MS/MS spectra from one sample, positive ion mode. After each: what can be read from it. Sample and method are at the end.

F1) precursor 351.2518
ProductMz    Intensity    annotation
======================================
67.0541      5.2          C5H7+
69.0698      11.0         C5H9+
93.0696      8.7          C7H9+
95.0852      9.1          C7H11+
101.0958     6.7          C6H13O+
107.0852     9.8          C8H11+
109.1009     12.0         C8H13+
119.0852     7.2          C9H11+
135.0800     11.9         C9H11O+
137.0957     11.6         C9H13O+
165.0905     7.6          C10H13O2+ loss of C11H22O2
173.1168     13.0         C9H17O3+ loss of C12H18O
177.1268     19.5         C12H17O+ loss of C9H18O3
209.1529     8.7          C13H21O2+ loss of C8H14O2
263.1633     5.9          C16H23O3+ loss of C5H12O
319.2255     100.0        C20H31O3+ loss of CH4O
320.2288     12.5
351.2515     16.6         C21H35O4+ precursor
What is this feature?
Ion C21H35O4+, likely [M+H]+ of C21H34O4; structure open. Observed at 7.0 min.

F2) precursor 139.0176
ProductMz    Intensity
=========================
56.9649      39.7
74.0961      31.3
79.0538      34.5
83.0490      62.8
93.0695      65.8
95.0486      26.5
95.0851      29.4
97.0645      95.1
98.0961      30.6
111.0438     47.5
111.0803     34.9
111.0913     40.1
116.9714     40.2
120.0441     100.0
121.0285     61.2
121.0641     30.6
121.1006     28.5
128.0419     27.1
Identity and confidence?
Likely calcium adduct ion: CaC4H7N2O+. This scan alone may not settle the call. Observed at 7.0 min.

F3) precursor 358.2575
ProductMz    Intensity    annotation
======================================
55.0180      15.1         C3H3O+
57.0700      11.2         C4H9+
71.0854      9.2          C5H11+
81.0697      9.2          C6H9+
84.0442      16.6         C4H6NO+
95.0853      10.4         C7H11+
100.0391     26.1         C4H6NO2+
102.0547     56.2         C4H8NO2+
121.1009     10.3
135.1164     8.4          C10H15+
154.0494     16.5         C7H8NO3+
158.1171     42.7         C8H16NO2+
172.0599     100.0        C7H10NO4+ loss of C12H26O
218.1381     17.9         C10H20NO4+ loss of C9H16O
228.1224     44.1         C11H18NO4+ loss of C8H18O
246.1329     13.1         C11H20NO5+ loss of C8H16
247.2417     8.5          C18H31+ loss of CH5NO5
284.1848     17.1         C15H26NO4+ loss of C4H10O
Annotation?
Ion C19H36NO5+, likely [M+H]+ of C19H35NO5; structure open. Observed at 7.0 min.

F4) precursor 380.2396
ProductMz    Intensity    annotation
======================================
67.0542      2.4          C5H7+
69.0334      11.9         C4H5O+
69.0699      5.3          C5H9+
81.0697      4.0          C6H9+
83.0853      2.4          C6H11+
91.0539      4.8          C7H7+
99.0438      11.3         C5H7O2+
107.0853     2.0          C8H11+
109.1010     2.4          C8H13+
119.0853     2.2          C9H11+
132.0805     8.3          C9H10N+
159.1167     2.3          C12H15+
170.0440     5.3          C7H8NO4+
173.1324     1.7          C13H17+
195.1214     2.0          C8H19O5+ loss of C11H16NNa
268.1147     9.7          C11H19NNaO5+ loss of C8H16
339.1882     3.9
380.2399     100.0        C19H35NNaO5+ precursor
Identity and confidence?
Ion formula probably C19H35NNaO5+. Another ion of the same compound would help confirm this. Observed at 7.0 min.

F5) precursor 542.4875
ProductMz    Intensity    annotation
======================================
72.0806      3.2
86.0597      2.1
98.0598      3.3
134.0444     2.3
182.1534     6.3          C11H20NO+
200.1639     100.0        C11H22NO2+
201.1673     5.3
326.3040     9.0          C20H40NO2+
542.4875     80.1         C31H64N3O4+ precursor
What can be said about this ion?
Ion formula probably C31H64N3O4+. Observed at 7.0 min.

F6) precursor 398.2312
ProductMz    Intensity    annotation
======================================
67.0541      64.7         C5H7+
69.0334      41.5         C4H5O+
69.0697      38.8         C5H9+
81.0696      100.0        C6H9+
93.0696      32.7         C7H9+
95.0852      93.5         C7H11+
99.0438      35.9         C5H7O2+
107.0851     28.2         C8H11+
109.1009     50.0         C8H13+
119.0852     26.6         C9H11+
121.1008     30.5
123.1164     30.9         C9H15+
152.0337     38.7         C7H6NO3+
170.0442     37.3         C7H8NO4+
173.1319     29.3         C13H17+
188.0547     74.3
229.1942     48.5         C17H25+ loss of C7H7NO4
263.2361     32.1
Which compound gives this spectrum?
Ion formula probably C24H32NO4+. Observed at 7.0 min.

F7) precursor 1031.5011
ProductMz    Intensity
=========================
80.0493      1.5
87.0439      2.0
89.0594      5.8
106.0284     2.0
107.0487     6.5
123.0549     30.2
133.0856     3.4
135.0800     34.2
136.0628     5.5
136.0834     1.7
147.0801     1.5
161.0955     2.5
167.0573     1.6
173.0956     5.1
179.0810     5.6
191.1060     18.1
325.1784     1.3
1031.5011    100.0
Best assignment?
By mass alone: 135.0800 C9H11O+, 133.0856 C6H13O3+, 123.0549 C6H7N2O+, 107.0487 C7H7O+, 89.0594 C4H9O2+, 87.0439 C4H7O2+. Often a marker: 89.0594 (polyethylene glycol unit); isomers are possible. Observed at 7.0 min.

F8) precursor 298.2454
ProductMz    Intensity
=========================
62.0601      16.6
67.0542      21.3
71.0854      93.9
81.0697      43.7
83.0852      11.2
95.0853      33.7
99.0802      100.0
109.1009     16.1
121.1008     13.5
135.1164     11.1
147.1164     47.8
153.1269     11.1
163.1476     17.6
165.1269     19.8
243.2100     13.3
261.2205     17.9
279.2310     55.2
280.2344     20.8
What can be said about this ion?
Ion formula C18H33O3+; adduct and structure open. The selected precursor is its M+1 isotope peak. Observed at 7.0 min.

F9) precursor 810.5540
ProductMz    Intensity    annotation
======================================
57.0700      13.7         C4H9+
71.0854      34.4         C5H11+
85.1010      20.6         C6H13+
87.0439      28.6         C4H7O2+
89.0595      100.0        C4H9O2+
121.0645     10.1         C8H9O+
130.0860     5.4
131.0700     9.1          C6H11O3+
133.0856     61.6         C6H13O3+
147.0800     7.7          C10H11O+
149.0958     4.9          C10H13O+
165.0904     5.3          C10H13O2+
175.0963     5.9          C8H15O4+
177.1118     19.2         C8H17O4+
247.2050     20.4         C17H27O+
291.2310     22.9         C19H31O2+
335.2574     4.0          C21H35O3+
810.5600     4.3          C41H80NO14+ precursor
Identity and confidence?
[M+NH4]+ of C41H76O14; a weak lead is CCCCCCCCCc1ccc(OCCOCCOCCOCCOCCOCCOCCOCCOCCOCCOCCOCCOCCO)cc1 or something close to it. Observed at 7.0 min.
Possible structures for C41H76O14 [M+NH4]+ (probability): CCCCCCCCCc1ccc(OCCOCCOCCOCCOCCOCCOCCOCCOCCOCCOCCOCCOCCO)cc1 0.23; CCCCCCC(C)(C)c1ccc(OCCOCCOCCOCCOCCOCCOCCOCCOCCOCCOCCOCCOCCO)cc1 0.05; CCC(C)CCC(CC)c1ccc(OCCOCCOCCOCCOCCOCCOCCOCCOCCOCCOCCOCCOCCO)cc1 0.05; CCCCCC(C)(CC)c1ccc(OCCOCCOCCOCCOCCOCCOCCOCCOCCOCCOCCOCCOCCO)cc1 0.03; something else 0.64

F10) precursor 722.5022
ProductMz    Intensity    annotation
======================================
57.0700      16.3         C4H9+
71.0854      36.3         C5H11+
85.1009      22.4         C6H13+
87.0438      23.6         C4H7O2+
89.0594      100.0        C4H9O2+
102.0911     15.6
121.0645     12.9         C8H9O+
130.0859     4.9
131.0699     8.4          C6H11O3+
133.0856     59.5         C6H13O3+
147.0800     8.2          C10H11O+
149.0957     4.8          C10H13O+
165.0905     7.4          C10H13O2+
177.1118     17.6         C8H17O4+
247.2049     21.8         C17H27O+
291.2309     24.7         C19H31O2+
340.3199     11.7         C21H42NO2+
722.5017     4.9          C37H72NO12+ precursor
What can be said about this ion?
[M+NH4]+ of C37H68O12; a weak lead is CCCCCCCCCc1ccc(OCCOCCOCCOCCOCCOCCOCCOCCOCCOCCOCCO)cc1 or something close to it. Likely class: Phenol ethers. Observed at 7.0 min.
Possible structures for C37H68O12 [M+NH4]+ (probability): CCCCCCCCCc1ccc(OCCOCCOCCOCCOCCOCCOCCOCCOCCOCCOCCO)cc1 0.37; CCCCCCC(C)(C)c1ccc(OCCOCCOCCOCCOCCOCCOCCOCCOCCOCCOCCO)cc1 0.11; CCC(C)CCC(CC)c1ccc(OCCOCCOCCOCCOCCOCCOCCOCCOCCOCCOCCO)cc1 0.06; something else 0.46

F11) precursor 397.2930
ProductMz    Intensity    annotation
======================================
67.0542      63.3         C5H7+
69.0334      43.5         C4H5O+
69.0698      29.6         C5H9+
81.0697      100.0        C6H9+
93.0697      26.2         C7H9+
95.0853      83.6         C7H11+
99.0438      32.2         C5H7O2+
107.0852     51.2         C8H11+
109.1009     50.2         C8H13+
119.0852     56.6         C9H11+
121.1008     28.3
133.0644     33.9         C9H9O+
135.0801     65.4         C9H11O+
170.0442     25.8
173.1320     25.3         C13H17+
188.0548     48.8
229.1944     31.6
263.2361     34.4         C18H31O+ loss of C5H10O4
Annotation?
Ion formula probably C23H41O5+. Observed at 7.0 min.

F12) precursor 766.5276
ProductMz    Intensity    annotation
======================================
57.0700      17.3         C4H9+
71.0854      36.9         C5H11+
85.1009      23.3         C6H13+
87.0438      26.7         C4H7O2+
89.0594      100.0        C4H9O2+
121.0645     11.7         C8H9O+
130.0860     5.5
131.0700     9.6          C6H11O3+
133.0856     63.0         C6H13O3+
147.0800     8.7          C10H11O+
149.0957     4.6          C10H13O+
163.1114     3.8
165.0906     6.1          C10H13O2+
175.0965     5.1          C8H15O4+
177.1118     17.4         C8H17O4+
247.2050     19.7         C17H27O+
291.2310     23.1         C19H31O2+
335.2568     4.4          C21H35O3+
Which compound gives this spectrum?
[M+NH4]+ of C39H72O13; a weak lead is CCCCCCCCCc1ccc(OCCOCCOCCOCCOCCOCCOCCOCCOCCOCCOCCOCCO)cc1 or something close to it. Observed at 7.0 min.
Possible structures for C39H72O13 [M+NH4]+ (probability): CCCCCCCCCc1ccc(OCCOCCOCCOCCOCCOCCOCCOCCOCCOCCOCCOCCO)cc1 0.33; CCCCCCC(C)(C)c1ccc(OCCOCCOCCOCCOCCOCCOCCOCCOCCOCCOCCOCCO)cc1 0.04; something else 0.63

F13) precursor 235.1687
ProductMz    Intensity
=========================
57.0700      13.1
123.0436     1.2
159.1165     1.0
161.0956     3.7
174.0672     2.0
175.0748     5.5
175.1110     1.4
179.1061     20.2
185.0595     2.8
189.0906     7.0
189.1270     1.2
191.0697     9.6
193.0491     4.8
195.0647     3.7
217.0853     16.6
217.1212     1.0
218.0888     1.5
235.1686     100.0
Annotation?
Ion C15H23O2+, likely [M+H]+ of C15H22O2; structure open. Observed at 7.0 min.

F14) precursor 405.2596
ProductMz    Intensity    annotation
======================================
55.0180      3.9
69.0697      5.1          C5H9+
81.0696      5.1          C6H9+
95.0854      5.8          C7H11+
105.0695     3.2
109.1006     3.2
113.0593     16.9         C6H9O2+
121.1007     3.7
123.1163     3.4
133.0643     3.7
161.1317     4.3          C12H17+
213.0386     3.9
239.1423     3.1
306.2774     3.1
341.2074     100.0
342.2099     11.4
373.2336     25.3         C21H34NaO4+ loss of CH4O
405.2601     52.6         C22H38NaO5+ precursor
What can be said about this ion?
Ion C22H38NaO5+, likely [M+Na]+ of C22H38O5; structure open. Observed at 7.1 min.
Possible structures for C22H38O5 [M+Na]+ (probability): CCCCCC(C=CC1C(OC)CC(=O)C1CCCCCCC(=O)O)OC 0.12; something else 0.88

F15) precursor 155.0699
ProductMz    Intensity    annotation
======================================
58.0653      8.5
67.0542      5.2          C5H7+ loss of C3H4O3
72.9369      3.3
79.0540      2.1
81.0697      11.1         C6H9+ loss of C2H2O3
95.0489      6.7          C6H7O+ loss of C2H4O2
109.0281     25.4         C6H5O2+ loss of C2H6O
109.0645     10.3         C7H9O+ loss of CH2O2
109.1009     2.5
113.9634     7.9
114.0911     5.9
127.0386     53.2         C6H7O3+ loss of C2H4
128.0419     2.6
131.9740     4.7
137.0230     76.6
137.0592     13.0         C8H9O2+ loss of H2O
138.0266     4.1
155.0698     100.0        C8H11O3+ precursor
Identity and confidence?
Ion C8H11O3+, likely [M+H]+ of C8H10O3; structure open. Observed at 7.1 min.

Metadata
Organism or sample type: Alternaria
MS platform: Q Exactive
Material: fungal culture extract
Method: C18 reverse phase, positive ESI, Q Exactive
Time: 3 weeks
Extract: ethyl acetate
Study: Chemical and Genetic Fungal Diversity
Repository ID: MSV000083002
